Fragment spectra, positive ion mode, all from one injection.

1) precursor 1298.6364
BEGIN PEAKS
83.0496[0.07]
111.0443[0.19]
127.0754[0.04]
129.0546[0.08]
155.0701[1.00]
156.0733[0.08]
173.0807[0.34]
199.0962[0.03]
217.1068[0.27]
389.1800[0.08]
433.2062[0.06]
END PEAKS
Fragments with one fitting formula: 129.0546 C6H9O3+, 111.0443 C6H7O2+, 83.0496 C5H7O+. Retention 390 s.

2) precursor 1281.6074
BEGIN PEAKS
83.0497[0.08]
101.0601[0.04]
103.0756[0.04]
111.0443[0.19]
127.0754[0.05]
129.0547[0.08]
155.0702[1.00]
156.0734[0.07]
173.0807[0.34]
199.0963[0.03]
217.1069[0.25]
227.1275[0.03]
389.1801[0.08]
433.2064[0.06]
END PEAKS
Fragments with one fitting formula: 129.0547 C6H9O3+, 111.0443 C6H7O2+, 83.0497 C5H7O+. Retention 390 s.

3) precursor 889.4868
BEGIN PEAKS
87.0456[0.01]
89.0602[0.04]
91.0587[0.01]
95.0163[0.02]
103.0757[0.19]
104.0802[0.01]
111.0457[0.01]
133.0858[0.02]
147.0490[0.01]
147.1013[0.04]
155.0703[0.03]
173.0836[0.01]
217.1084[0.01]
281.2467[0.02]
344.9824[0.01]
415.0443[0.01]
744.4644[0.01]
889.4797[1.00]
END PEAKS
Fragments with one fitting formula: 103.0757 C5H11O2+, 89.0602 C4H9O2+. Possible markers: 89.0602 (polyethylene glycol unit). Retention 444 s.

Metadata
Source: Homo sapiens
Acquired on: Q Exactive
Study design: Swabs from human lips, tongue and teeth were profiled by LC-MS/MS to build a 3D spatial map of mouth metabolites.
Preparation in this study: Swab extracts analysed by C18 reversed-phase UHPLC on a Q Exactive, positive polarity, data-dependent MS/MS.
Material: mouth swab
Method: C18 RP-UHPLC, Q Exactive, positive mode
Study: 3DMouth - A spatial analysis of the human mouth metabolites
